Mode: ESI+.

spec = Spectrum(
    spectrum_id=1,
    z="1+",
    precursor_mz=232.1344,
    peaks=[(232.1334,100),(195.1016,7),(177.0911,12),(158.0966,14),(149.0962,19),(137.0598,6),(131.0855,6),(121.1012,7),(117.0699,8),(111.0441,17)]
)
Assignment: Ion formula probably C14H18NO2+. This scan alone may not settle the call. tR 1.9 min.

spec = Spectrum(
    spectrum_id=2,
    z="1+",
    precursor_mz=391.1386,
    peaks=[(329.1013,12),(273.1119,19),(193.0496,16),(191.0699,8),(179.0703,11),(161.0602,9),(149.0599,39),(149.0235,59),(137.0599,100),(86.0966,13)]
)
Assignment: Probably not a sample metabolite as such: calcium adduct ion, CaC14H27N2O8+. tR 1.8 min.

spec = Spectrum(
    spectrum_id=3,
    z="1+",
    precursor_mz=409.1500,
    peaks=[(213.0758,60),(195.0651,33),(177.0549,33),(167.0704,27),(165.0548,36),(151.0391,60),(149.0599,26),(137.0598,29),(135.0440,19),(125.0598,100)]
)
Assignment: Tentative formulas, best first: C21H21N4O5+ 0.18. tR 1.7 min.

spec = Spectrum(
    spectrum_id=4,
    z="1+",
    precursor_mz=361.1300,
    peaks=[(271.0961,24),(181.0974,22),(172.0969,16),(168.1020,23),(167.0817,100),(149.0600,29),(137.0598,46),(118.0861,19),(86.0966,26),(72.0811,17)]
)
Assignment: Small ions: 118.0861 C5H12NO2+, 86.0966 C5H12N+, 72.0811 C4H10N+. Possible markers: 86.0966 (leucine or isoleucine immonium). Tentative formulas, best first: C18H22N2O4P+ 0.17. tR 1.7 min.

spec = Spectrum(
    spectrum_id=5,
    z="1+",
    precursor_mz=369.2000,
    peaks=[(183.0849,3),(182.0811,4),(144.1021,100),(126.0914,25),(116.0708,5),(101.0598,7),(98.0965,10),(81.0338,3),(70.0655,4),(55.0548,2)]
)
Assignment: Small ions: 98.0965 C6H12N+. Tentative formulas, best first: C18H29N2O6+ 0.10. tR 1.8 min.

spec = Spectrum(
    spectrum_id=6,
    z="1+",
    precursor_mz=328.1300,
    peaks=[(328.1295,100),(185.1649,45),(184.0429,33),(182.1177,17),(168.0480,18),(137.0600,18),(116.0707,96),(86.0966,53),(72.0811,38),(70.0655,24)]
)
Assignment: Small ions: 116.0707 C5H10NO2+, 86.0966 C5H12N+, 72.0811 C4H10N+, 70.0655 C4H8N+. Possible markers: 86.0966 (leucine or isoleucine immonium), 70.0655 (proline immonium). tR 1.8 min.

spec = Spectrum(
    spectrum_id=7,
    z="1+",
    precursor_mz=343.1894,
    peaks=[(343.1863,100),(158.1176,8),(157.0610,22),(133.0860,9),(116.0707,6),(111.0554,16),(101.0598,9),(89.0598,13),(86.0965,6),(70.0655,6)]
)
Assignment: Small ions: 116.0707 C5H10NO2+, 111.0554 C5H7N2O+, 89.0598 C4H9O2+, 86.0965 C5H12N+, 70.0655 C4H8N+. Possible markers: 89.0598 (polyethylene glycol unit), 86.0965 (leucine or isoleucine immonium), 70.0655 (proline immonium). tR 1.8 min.

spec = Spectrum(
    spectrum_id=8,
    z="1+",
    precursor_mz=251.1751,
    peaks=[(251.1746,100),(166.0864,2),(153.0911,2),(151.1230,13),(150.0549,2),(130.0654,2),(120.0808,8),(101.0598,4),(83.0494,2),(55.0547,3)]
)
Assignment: Likely formula C14H22N2O2 ([M+H]+, ion C14H23N2O2+). tR 1.7 min.

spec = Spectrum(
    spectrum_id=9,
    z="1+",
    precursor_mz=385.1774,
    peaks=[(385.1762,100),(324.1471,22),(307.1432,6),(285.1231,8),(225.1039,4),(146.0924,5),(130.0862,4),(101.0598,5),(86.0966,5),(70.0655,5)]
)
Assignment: Small ions: 86.0966 C5H12N+, 70.0655 C4H8N+. Possible markers: 86.0966 (leucine or isoleucine immonium), 70.0655 (proline immonium). tR 1.9 min.

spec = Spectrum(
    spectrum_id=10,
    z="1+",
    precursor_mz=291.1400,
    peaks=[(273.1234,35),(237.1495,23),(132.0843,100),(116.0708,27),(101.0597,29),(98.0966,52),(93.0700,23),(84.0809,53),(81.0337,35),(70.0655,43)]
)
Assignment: Small ions: 93.0700 C7H9+, 84.0809 C5H10N+, 70.0655 C4H8N+. Possible markers: 84.0809 (lysine or pipecolate immonium), 70.0655 (proline immonium). tR 1.9 min.

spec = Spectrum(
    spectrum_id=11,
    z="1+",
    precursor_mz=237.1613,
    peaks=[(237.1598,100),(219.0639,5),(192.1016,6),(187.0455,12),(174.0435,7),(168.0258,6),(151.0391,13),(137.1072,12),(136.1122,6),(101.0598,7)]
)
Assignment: Ion formula probably C13H21N2O2+. This scan alone may not settle the call. tR 1.7 min.

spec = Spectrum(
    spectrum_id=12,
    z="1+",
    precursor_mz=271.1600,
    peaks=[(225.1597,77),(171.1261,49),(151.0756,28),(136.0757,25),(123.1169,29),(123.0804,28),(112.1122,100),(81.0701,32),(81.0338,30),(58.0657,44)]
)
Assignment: Small ions: 112.1122 C7H14N+, 58.0657 C3H8N+. tR 1.9 min.

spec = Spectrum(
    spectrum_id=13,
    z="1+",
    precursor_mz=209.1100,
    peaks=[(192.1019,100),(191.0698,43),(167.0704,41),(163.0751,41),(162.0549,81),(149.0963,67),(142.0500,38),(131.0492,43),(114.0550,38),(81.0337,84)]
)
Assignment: No confident match or formula. tR 1.8 min.

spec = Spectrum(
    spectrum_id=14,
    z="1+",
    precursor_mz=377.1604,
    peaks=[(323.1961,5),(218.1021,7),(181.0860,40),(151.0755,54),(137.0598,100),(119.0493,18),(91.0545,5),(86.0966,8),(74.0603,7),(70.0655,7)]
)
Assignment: Likely formula C20H24O7 ([M+H]+, ion C20H25O7+). tR 1.8 min.

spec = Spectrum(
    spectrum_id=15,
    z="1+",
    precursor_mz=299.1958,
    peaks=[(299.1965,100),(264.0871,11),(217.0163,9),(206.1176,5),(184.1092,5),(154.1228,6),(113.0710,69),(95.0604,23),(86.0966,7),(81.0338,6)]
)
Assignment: Small ions: 113.0710 C5H9N2O+, 95.0604 C5H7N2+, 86.0966 C5H12N+. Tentative formulas, best first: C15H27N2O4+ 0.19. tR 1.8 min.

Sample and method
Sample origin: Homo sapiens
Mass spectrometer: Q Exactive
Preparation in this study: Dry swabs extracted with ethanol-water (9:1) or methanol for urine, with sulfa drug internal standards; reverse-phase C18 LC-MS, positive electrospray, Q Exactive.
Sample: material: feces; method: C18 positive ESI, Q Exactive; clinical group: healthy; extract: ethanol-water (9:1)
Data set: Amerindians UrbanizationGradient
